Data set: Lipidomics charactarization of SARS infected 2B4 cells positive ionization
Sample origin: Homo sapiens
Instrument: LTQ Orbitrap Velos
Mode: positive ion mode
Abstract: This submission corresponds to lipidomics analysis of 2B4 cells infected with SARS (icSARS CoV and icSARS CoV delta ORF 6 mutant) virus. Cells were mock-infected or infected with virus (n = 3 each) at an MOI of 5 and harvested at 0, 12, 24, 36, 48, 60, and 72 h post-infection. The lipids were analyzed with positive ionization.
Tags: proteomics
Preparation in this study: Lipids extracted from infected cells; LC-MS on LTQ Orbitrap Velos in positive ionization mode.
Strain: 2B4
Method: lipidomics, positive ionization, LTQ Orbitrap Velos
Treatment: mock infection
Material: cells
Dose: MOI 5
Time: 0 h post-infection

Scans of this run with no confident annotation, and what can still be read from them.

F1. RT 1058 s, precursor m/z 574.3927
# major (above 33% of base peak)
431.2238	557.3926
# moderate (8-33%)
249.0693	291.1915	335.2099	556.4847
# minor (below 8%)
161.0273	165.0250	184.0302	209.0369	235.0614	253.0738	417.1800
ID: The ion is C30H56NO9+. A better scan would help confirm this.

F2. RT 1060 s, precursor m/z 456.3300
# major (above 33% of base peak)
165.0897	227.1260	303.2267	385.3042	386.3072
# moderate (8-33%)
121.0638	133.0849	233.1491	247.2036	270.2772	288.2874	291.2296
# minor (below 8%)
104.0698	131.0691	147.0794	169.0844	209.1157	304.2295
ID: Low-mass fragments fit 133.0849 C6H13O3+, 131.0691 C6H11O3+, 121.0638 C8H9O+. Possible markers: 133.0849 (polyethylene glycol unit).

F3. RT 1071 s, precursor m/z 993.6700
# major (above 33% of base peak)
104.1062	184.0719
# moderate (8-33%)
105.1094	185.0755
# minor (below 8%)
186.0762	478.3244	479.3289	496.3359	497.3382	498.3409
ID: Ion formula probably C48H101N2O14P2+. The selected precursor is its M+2 isotope peak.

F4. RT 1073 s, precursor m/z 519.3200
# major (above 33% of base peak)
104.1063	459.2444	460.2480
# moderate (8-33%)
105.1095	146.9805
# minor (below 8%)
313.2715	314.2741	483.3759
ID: The ion is C24H50NNaO7P+. Class: Glycerophospholipids. The selected precursor is its M+1 isotope peak.

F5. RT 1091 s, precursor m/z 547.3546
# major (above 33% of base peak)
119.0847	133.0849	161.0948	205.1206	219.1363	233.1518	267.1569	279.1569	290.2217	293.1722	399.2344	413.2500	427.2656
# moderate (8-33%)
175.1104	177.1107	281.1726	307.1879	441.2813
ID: Low-mass fragments fit 133.0849 C6H13O3+, 119.0847 C9H11+. Possible markers: 133.0849 (polyethylene glycol unit). Tentative formulas, best first: C27H51N2O9+ (96% of fragment height).

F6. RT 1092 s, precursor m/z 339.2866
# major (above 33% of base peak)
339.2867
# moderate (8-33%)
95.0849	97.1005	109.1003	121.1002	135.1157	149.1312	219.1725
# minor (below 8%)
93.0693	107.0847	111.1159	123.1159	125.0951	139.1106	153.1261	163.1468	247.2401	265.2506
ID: The ion is C21H39O3+.
Fragment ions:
m/z 93.0693 C7H9+
m/z 95.0849 C7H11+
m/z 97.1005 C7H13+
m/z 107.0847 C8H11+
m/z 109.1003 C8H13+
m/z 111.1159 C8H15+
m/z 121.1002 C9H13+
m/z 123.1159 C9H15+
m/z 125.0951 C8H13O+
m/z 135.1157 C10H15+
m/z 139.1106 C9H15O+
m/z 149.1312 C11H17+
m/z 153.1261 C10H17O+
m/z 163.1468 C12H19+
m/z 247.2401 C18H31+
m/z 265.2506 C18H33O+
m/z 339.2867 C21H39O3+ precursor

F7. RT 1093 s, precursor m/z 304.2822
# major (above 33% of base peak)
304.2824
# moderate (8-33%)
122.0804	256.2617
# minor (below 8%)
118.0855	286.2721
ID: Tentatively N,N-bis(2-hydroxyethyl)tridecan-1-amine oxide, CCCCCCCCCCCCC[N+]([O-])(CCO)CCO or a related isomer (C17H37NO3, [M+H]+). Class: Organonitrogen compounds.
Fragment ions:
m/z 118.0855 C5H12NO2+
m/z 122.0804 C4H12NO3+
m/z 256.2617 C16H34NO+
m/z 286.2721 C17H36NO2+
m/z 304.2824 C17H38NO3+ precursor
Ranked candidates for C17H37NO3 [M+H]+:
N,N-bis(2-hydroxyethyl)tridecan-1-amine oxide, CCCCCCCCCCCCC[N+]([O-])(CCO)CCO (39%)
none of these (61%)

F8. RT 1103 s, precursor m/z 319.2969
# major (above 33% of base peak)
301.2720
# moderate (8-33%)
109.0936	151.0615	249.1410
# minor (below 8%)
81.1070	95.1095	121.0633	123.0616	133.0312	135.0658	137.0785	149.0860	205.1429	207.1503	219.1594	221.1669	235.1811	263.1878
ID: The ion is C22H39O+. A better scan would help confirm this. Some main peaks are unassigned, so the spectrum may be mixed.

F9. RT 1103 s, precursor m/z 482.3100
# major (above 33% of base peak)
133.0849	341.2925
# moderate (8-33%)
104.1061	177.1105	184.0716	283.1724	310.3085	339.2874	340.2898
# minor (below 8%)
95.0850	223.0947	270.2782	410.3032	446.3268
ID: Neutral losses: C2H8NO4P to 341.2925. Low-mass fragments fit 133.0849 C6H13O3+, 104.1061 C5H14NO+. Possible markers: 133.0849 (polyethylene glycol unit), 104.1061 (choline).

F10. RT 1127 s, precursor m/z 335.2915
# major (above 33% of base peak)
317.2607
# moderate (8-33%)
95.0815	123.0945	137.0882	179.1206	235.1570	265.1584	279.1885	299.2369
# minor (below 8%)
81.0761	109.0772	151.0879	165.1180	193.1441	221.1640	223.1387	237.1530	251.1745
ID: The ion is C22H39O2+. A better scan would help confirm this. Some main peaks are unassigned, so the spectrum may be mixed.

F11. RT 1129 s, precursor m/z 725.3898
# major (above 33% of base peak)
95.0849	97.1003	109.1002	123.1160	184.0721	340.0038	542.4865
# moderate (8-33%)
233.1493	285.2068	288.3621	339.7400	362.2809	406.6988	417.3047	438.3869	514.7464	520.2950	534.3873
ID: Low-mass fragments fit 123.1160 C9H15+, 109.1002 C8H13+, 97.1003 C7H13+, 95.0849 C7H11+.

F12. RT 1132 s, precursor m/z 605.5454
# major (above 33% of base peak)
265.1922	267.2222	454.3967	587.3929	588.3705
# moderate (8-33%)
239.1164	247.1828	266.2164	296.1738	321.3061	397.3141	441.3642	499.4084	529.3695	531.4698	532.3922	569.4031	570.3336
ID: The ion is C39H73O4+. A better scan would help confirm this.

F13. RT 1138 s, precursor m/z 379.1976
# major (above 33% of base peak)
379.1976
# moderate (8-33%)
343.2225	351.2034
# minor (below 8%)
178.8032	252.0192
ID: Ion formula probably C20H33ClNaO3+.
Fragment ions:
m/z 343.2225 C20H32NaO3+
m/z 351.2034 C19H33ClNaO2+
m/z 379.1976 C20H33ClNaO3+ precursor

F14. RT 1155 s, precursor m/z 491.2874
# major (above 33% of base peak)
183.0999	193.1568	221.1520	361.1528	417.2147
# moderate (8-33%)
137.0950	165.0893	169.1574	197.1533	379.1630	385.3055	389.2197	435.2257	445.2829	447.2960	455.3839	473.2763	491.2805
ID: Neutral losses: H2O to 473.2763, C4H8 to 435.2257. Tentative formulas, best first: C30H39N2O4+ (81% of fragment height). The first would be C30H38N2O4 as [M+H]+. Under C30H39N2O4+: assigned ions: 473.2763 C30H37N2O3+, 447.2960 C29H39N2O2+, 445.2829 C29H37N2O2+, 435.2257 C26H31N2O4+, 417.2147 C26H29N2O3+, 389.2197 C25H29N2O2+, 379.1630 C22H23N2O4+, 361.1528 C22H21N2O3+, 221.1520 C14H21O2+, 193.1568 C13H21O+, 183.0999 C10H15O3+, 169.1574 C11H21O+, 165.0893 C10H13O2+, 137.0950 C9H13O+.

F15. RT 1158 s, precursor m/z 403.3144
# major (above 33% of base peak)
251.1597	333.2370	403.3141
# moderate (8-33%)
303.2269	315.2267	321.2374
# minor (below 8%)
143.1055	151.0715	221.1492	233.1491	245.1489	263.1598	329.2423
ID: Low-mass fragments fit 143.1055 C8H15O2+. Tentative formulas, best first: C24H44NaO3+ (92% of fragment height).

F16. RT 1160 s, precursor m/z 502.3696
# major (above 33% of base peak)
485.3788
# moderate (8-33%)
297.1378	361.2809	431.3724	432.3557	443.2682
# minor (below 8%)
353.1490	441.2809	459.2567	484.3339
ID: Ion formula probably C27H52NO7+. A better scan would help confirm this. Some main peaks are unassigned, so the spectrum may be mixed.

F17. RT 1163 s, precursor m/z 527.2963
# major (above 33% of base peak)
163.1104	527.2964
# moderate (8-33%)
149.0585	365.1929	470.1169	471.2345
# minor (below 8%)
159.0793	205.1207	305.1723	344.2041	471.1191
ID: C31H43O7+; most likely C31H42O7 as [M+H]+. No structure assigned.
Fragment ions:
m/z 149.0585 C9H9O2+
m/z 159.0793 C11H11O+
m/z 163.1104 C11H15O+
m/z 205.1207 C13H17O2+
m/z 305.1723 C18H25O4+
m/z 365.1929 C20H29O6+
m/z 471.2345 C27H35O7+
m/z 527.2964 C31H43O7+ precursor
Ranked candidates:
CC(C)(C)c1cc(CCC(=O)OCC2(COC(=O)CCc3ccc(O)c(C(C)(C)C)c3)COC2)ccc1O as [M+H]+ (in silico) (17%)
CC(C)(C)c1cc(CCC(=O)OCC(CO)(CO)COC(=O)CCc2ccc(O)c(C(C)(C)C)c2)ccc1O as [M+H-H2O]+ (10%)
none of these (73%)

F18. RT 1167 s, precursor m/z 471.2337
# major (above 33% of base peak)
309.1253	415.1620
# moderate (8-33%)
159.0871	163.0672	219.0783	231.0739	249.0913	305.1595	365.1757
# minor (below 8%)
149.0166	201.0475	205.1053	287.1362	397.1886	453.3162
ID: The ion is C27H35O7+. A better scan would help confirm this. Some main peaks are unassigned, so the spectrum may be mixed.

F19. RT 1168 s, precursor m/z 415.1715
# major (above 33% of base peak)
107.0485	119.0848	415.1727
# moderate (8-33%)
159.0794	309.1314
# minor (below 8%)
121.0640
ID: The ion is C23H27O7+. A better scan would help confirm this.
Fragment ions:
m/z 107.0485 C7H7O+
m/z 119.0848 C9H11+
m/z 121.0640 C8H9O+
m/z 159.0794 C11H11O+
m/z 309.1314 C16H21O6+
m/z 415.1727 C23H27O7+ precursor

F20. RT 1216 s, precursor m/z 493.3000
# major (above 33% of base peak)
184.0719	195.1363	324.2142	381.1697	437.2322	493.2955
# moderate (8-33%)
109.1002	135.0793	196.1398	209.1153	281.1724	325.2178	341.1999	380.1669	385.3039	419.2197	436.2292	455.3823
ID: Low-mass fragments fit 135.0793 C9H11O+, 109.1002 C8H13+.

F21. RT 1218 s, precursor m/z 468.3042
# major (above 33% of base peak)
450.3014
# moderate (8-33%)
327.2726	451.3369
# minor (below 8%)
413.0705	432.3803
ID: Ion formula probably C22H47NO7P+. A better scan would help confirm this.

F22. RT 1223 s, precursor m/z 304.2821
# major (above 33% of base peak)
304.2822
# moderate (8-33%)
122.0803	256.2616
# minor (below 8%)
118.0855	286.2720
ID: Tentatively N,N-bis(2-hydroxyethyl)tridecan-1-amine oxide, CCCCCCCCCCCCC[N+]([O-])(CCO)CCO or a related isomer (C17H37NO3, [M+H]+). Class: Organonitrogen compounds.
Fragment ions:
m/z 118.0855 C5H12NO2+
m/z 122.0803 C4H12NO3+
m/z 256.2616 C16H34NO+
m/z 286.2720 C17H36NO2+
m/z 304.2822 C17H38NO3+ precursor
Ranked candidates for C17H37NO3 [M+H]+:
N,N-bis(2-hydroxyethyl)tridecan-1-amine oxide, CCCCCCCCCCCCC[N+]([O-])(CCO)CCO (39%)
none of these (61%)

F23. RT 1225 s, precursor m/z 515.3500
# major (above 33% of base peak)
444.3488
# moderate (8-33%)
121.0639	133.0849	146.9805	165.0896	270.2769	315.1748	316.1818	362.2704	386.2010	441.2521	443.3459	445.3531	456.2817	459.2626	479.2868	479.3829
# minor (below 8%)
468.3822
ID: Low-mass fragments fit 133.0849 C6H13O3+, 121.0639 C8H9O+. Possible markers: 133.0849 (polyethylene glycol unit).

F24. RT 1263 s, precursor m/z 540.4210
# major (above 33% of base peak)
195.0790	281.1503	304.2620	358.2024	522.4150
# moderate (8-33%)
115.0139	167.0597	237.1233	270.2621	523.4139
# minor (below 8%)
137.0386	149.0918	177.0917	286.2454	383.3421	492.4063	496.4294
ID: Ion formula probably C31H58NO6+.

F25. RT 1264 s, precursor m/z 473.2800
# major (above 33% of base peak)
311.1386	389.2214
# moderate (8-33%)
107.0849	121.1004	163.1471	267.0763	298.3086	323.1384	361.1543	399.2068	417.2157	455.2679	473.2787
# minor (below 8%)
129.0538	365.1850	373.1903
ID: Low-mass fragments fit 163.1471 C12H19+, 129.0538 C6H9O3+, 121.1004 C9H13+, 107.0849 C8H11+.
